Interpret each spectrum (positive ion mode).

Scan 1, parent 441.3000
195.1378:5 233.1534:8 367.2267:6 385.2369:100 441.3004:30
Neutral losses: C4H8 to 385.2369. Candidate ion formulas, none certain: C28H41O4+ 0.87. If right, neutral C28H40O4, [M+H]+. If C28H41O4+: main product ions: 385.2369 C24H33O4+, 367.2267 C24H31O3+, 233.1534 C15H21O2+, 195.1378 C12H19O2+. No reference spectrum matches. RT 28.7 min.

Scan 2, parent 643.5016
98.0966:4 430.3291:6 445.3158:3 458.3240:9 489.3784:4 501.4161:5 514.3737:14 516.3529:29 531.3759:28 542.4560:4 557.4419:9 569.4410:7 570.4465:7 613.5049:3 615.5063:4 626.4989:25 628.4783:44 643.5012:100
Reads as inorganic or metal-containing ion. A better scan would help confirm this. (p = 0.56). RT 28.8 min.

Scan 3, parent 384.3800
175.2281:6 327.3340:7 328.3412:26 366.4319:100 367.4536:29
Ion formula probably C24H50NO2+. A better scan would help confirm this. Much of the strong signal is not assigned to this ion. RT 28.8 min.

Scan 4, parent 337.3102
95.0855:80[C7H11+] 97.1012:66[C7H13+] 109.1012:90[C8H13+] 111.1169:51[C8H15+] 113.0957:14[C7H13O+] 121.1011:26[C9H13+] 123.1168:77[C9H15+] 127.1119:15[C8H15O+] 135.1166:25[C10H15+] 137.1322:43[C10H17+] 138.1273:12 149.1323:16[C11H17+] 151.1479:37[C11H19+] 163.0153:15 165.1635:28[C12H21+] 225.1453:29 301.2885:23[C22H37+] 319.3123:100
The ion is C22H41O2+. (p = 0.94). RT 28.8 min.

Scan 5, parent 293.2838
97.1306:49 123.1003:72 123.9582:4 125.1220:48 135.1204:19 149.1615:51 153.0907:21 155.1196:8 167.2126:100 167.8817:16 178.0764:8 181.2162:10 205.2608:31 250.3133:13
The ion is C20H37O+. A better scan would help confirm this. Much of the strong signal is not assigned to this ion. RT 28.9 min.

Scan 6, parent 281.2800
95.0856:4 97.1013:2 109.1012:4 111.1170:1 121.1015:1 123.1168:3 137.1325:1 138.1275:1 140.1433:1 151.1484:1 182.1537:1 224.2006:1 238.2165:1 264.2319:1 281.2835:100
No confident formula. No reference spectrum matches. RT 29.0 min.

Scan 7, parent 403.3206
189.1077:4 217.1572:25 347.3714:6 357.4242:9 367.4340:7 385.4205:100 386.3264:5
Ion formula probably C26H43O3+. A better scan would help confirm this. Much of the strong signal is not assigned to this ion. RT 29.1 min.

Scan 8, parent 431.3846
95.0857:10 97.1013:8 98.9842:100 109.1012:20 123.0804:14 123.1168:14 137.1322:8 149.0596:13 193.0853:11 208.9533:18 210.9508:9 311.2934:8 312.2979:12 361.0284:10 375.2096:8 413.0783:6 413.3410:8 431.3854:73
Low-mass fragments fit 137.1322 C10H17+, 123.1168 C9H15+, 109.1012 C8H13+, 97.1013 C7H13+, 95.0857 C7H11+. No confident formula. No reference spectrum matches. RT 29.2 min.

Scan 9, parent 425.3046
123.1168:5[C9H15+] 135.0802:7[C9H11O+] 140.1433:68 141.1467:39 149.0595:22[C9H9O2+] 163.1124:6[C11H15O+] 211.1114:43[C15H15O+] 259.1700:6[C17H23O2+] 267.1743:36[C19H23O+] 285.1845:5[C19H25O2+] 321.2208:18[C23H29O+] 323.2366:21[C23H31O+] 325.2297:15 341.2458:11[C23H33O2+] 369.2557:44 381.3160:10[C27H41O+] 397.3092:5[C27H41O2+] 425.3028:100[precursor]
Ion formula probably C28H41O3+. A better scan would help confirm this. (p = 0.78). RT 29.2 min.

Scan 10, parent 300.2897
140.1431:36[C9H18N+] 193.9301:5 238.2526:100[C16H32N+] 254.2842:17[C17H36N+] 256.2631:5[C16H34NO+] 256.2995:14[C17H38N+] 257.2655:19 257.3037:14 263.7321:11 270.2785:39[C17H36NO+] 282.2789:36[C18H36NO+] 282.3155:68
Ion formula probably C18H38NO2+. (p = 0.83). RT 29.2 min.
Candidates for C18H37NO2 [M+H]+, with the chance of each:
2-[2-hydroxyethyl(tetradec-1-enyl)amino]ethanol, CCCCCCCCCCCCC=CN(CCO)CCO: 14%
not listed: 86%

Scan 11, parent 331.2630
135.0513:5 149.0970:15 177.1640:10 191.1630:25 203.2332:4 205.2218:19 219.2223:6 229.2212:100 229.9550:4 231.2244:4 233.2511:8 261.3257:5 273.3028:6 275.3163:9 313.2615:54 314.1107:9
The ion is C22H35O2+. A better scan would help confirm this. Much of the strong signal is not assigned to this ion. RT 29.4 min.

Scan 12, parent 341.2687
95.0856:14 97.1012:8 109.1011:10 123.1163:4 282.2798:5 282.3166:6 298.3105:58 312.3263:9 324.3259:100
Low-mass fragments fit 109.1011 C8H13+, 97.1012 C7H13+, 95.0856 C7H11+. No confident formula. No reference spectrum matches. RT 29.4 min.

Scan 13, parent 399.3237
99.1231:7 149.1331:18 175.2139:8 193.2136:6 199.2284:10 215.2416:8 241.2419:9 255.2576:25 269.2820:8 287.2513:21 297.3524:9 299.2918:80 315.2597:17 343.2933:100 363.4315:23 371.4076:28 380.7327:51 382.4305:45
Ion formula probably C27H43O2+. A better scan would help confirm this. Much of the strong signal is not assigned to this ion. RT 29.4 min.

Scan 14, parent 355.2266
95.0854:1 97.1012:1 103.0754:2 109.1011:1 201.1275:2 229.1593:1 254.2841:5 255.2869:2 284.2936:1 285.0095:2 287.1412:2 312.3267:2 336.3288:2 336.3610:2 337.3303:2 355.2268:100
Low-mass fragments fit 109.1011 C8H13+, 97.1012 C7H13+, 95.0854 C7H11+. No confident formula. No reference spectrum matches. RT 29.5 min.

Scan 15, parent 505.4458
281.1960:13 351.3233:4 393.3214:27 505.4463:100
Candidate ion formulas, none certain: C29H61O6+ 0.54. If right, neutral C29H60O6, [M+H]+. If C29H61O6+: main product ions: 393.3214 C21H45O6+, 281.1960 C13H29O6+. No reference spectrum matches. RT 29.5 min.

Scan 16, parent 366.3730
97.1011:3[C7H13+] 111.1168:2[C8H15+] 142.1225:2[C8H16NO+] 156.1381:3[C9H18NO+] 170.1538:5[C10H20NO+] 184.1693:6[C11H22NO+] 198.1849:7[C12H24NO+] 212.2005:8[C13H26NO+] 226.2163:10[C14H28NO+] 240.2317:11[C15H30NO+] 254.2475:11[C16H32NO+] 268.2632:11[C17H34NO+] 282.2790:10[C18H36NO+] 296.2946:9[C19H38NO+] 310.3102:7[C20H40NO+] 324.3262:3[C21H42NO+] 338.3413:3[C22H44NO+] 366.3725:100[precursor]
Tentatively N-pentylnonadec-9-enamide, CCCCCCCCCC=CCCCCCCCC(=O)NCCCCC or a related isomer (C24H47NO, [M+H]+). (p = 0.52). RT 29.5 min.

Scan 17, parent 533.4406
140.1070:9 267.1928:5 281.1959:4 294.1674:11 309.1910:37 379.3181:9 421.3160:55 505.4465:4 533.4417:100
Candidate ion formulas, none certain: C31H57N4O3+ 0.41. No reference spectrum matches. RT 29.5 min.

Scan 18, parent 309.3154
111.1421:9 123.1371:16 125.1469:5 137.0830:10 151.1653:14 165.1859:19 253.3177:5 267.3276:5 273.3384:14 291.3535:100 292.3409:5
The ion is C21H41O+. A better scan would help confirm this. Much of the strong signal is not assigned to this ion. RT 29.6 min.

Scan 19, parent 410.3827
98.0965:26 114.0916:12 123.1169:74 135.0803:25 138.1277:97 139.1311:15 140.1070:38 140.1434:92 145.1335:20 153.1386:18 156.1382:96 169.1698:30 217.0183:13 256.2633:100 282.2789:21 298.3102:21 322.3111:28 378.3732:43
Low-mass fragments fit 169.1698 C10H21N2+, 153.1386 C9H17N2+, 140.1434 C9H18N+, 138.1277 C9H16N+, 123.1169 C9H15+, 98.0965 C6H12N+. No confident formula. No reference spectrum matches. RT 29.6 min.

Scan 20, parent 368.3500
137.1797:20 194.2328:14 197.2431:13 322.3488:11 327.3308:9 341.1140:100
Ion formula probably C23H46NO2+. A better scan would help confirm this. Much of the strong signal is not assigned to this ion. RT 29.7 min.

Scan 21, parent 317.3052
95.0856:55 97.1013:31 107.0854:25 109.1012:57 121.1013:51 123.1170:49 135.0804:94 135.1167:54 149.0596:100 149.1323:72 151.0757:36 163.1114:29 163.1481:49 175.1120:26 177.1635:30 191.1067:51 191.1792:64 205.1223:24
Ion formula probably C19H41O3+. A better scan would help confirm this. RT 29.8 min.

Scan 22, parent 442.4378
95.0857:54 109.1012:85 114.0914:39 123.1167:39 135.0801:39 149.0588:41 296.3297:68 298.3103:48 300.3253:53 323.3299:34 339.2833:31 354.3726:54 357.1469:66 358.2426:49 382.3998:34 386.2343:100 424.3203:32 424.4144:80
Low-mass fragments fit 123.1167 C9H15+, 109.1012 C8H13+, 95.0857 C7H11+. No confident formula. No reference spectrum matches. RT 29.8 min.

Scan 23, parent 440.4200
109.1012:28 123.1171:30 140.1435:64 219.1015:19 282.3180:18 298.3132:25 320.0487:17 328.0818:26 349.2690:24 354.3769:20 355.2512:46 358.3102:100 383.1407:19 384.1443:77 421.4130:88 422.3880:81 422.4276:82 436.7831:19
Low-mass fragments fit 140.1435 C9H18N+, 123.1171 C9H15+, 109.1012 C8H13+. No confident formula. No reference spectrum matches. RT 29.8 min.

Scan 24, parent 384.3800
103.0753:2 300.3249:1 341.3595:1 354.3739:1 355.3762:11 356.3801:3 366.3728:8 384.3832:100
Ion formula probably C24H50NO2+. RT 29.8 min.

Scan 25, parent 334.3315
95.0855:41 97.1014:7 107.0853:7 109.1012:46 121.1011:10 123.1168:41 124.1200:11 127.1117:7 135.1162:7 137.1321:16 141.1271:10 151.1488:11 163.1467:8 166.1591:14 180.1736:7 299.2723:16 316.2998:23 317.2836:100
Low-mass fragments fit 123.1168 C9H15+, 121.1011 C9H13+, 109.1012 C8H13+, 107.0853 C8H11+, 97.1014 C7H13+, 95.0855 C7H11+. No confident formula. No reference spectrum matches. RT 29.9 min.

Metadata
Organism or sample type: Homo sapiens
Instrument: LTQ Orbitrap Velos
Material: primary human airway epithelial cells
Treatment: icMERS-CoV infection
Method: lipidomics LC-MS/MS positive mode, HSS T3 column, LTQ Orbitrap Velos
Time: 48 h
Dataset: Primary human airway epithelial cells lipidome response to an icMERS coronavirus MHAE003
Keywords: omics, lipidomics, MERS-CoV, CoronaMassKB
